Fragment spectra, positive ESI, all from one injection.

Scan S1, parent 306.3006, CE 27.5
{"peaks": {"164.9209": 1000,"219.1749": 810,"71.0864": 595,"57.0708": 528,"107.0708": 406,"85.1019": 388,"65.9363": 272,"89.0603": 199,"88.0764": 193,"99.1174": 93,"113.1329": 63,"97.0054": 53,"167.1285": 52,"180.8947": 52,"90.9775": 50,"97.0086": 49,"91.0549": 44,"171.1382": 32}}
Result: C17H40NO3+; most likely C17H36O3 as [M+NH4]+. No structure assigned. Estimated probability 0.81. Elutes at 191 s.
Peaks:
- m/z 57.0708 C4H9+
- m/z 71.0864 C5H11+
- m/z 85.1019 C6H13+
- m/z 99.1174 C7H15+
- m/z 107.0708 C4H11O3+ (loss of C13H29N)
- m/z 113.1329 C8H17+ (loss of C9H23NO3)
Possible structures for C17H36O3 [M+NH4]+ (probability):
- 2-(2-tridecoxyethoxy)ethanol, CCCCCCCCCCCCCOCCOCCO: 0.22
- 2-[2-(11-methyldodecoxy)ethoxy]ethanol, CC(C)CCCCCCCCCCOCCOCCO: 0.04
- none of these: 0.74

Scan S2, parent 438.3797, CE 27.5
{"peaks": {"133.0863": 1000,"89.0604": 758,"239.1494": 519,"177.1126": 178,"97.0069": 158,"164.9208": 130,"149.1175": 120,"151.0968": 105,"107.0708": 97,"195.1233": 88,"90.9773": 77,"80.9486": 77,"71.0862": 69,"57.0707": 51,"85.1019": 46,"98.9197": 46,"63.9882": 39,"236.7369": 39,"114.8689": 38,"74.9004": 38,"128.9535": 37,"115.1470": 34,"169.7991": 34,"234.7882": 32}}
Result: C23H52NO6+; most likely C23H48O6 as [M+NH4]+. No structure assigned. Likely class: Organooxygen compounds. Estimated probability 0.87. Elutes at 192 s.
Peaks:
- m/z 57.0707 C4H9+
- m/z 71.0862 C5H11+
- m/z 85.1019 C6H13+
- m/z 107.0708 C4H11O3+
- m/z 149.1175 C7H17O3+
- m/z 151.0968 C6H15O4+
- m/z 195.1233 C8H19O5+
- m/z 239.1494 C10H23O6+ (loss of C13H29N)
Possible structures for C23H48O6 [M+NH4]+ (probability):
- 2-[2-[2-[2-(2-tridecoxyethoxy)ethoxy]ethoxy]ethoxy]ethanol, CCCCCCCCCCCCCOCCOCCOCCOCCOCCO: 0.13
- CCCCCCCCCCCC(C)OCCOCCOCCOCCOCCO (in silico): 0.08
- CCCCCCCC(CCCCC)OCCOCCOCCOCCOCCO: 0.03
- none of these: 0.76

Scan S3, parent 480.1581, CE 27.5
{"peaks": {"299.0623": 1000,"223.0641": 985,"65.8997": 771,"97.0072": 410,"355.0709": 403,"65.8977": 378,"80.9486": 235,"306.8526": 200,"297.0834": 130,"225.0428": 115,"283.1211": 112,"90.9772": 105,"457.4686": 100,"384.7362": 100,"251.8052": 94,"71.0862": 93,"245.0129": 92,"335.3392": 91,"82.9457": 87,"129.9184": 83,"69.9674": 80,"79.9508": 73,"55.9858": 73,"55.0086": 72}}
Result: Likely siloxane background ion. Estimated probability 0.95. Elutes at 192 s.

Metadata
Organism: Homo sapiens
Mass spectrometer: Thermo Q Exactive Orbitrap
This injection: time: day 0; method: hexane phase; reversed phase C18; positive mode; treatment: adipogenic differentiation cocktail; extract: hexane phase; strain: TERT-hWA; material: Adipocyte spheroids
Data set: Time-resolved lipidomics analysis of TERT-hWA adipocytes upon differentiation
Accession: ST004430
